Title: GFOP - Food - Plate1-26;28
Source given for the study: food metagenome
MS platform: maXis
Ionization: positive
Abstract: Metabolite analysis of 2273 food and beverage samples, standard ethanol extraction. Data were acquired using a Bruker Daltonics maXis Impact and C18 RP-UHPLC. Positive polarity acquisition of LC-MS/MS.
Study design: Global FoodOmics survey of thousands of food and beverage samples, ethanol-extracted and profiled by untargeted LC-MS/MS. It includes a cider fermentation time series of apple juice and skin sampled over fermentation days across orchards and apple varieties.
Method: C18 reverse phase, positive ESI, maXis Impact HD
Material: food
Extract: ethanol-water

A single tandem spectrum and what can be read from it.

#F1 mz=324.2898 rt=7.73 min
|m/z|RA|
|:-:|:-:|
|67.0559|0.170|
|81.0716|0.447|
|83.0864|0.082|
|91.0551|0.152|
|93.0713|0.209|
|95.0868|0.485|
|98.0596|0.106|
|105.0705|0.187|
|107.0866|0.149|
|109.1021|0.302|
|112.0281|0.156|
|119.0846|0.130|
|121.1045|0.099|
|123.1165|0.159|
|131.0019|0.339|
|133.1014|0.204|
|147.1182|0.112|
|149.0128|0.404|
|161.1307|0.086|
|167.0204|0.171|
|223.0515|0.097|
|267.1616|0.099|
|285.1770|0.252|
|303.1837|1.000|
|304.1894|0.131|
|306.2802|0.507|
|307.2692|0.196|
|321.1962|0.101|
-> The ion is C20H38NO2+. This scan alone may not settle the call. Some main peaks are unassigned, so the spectrum may be mixed.
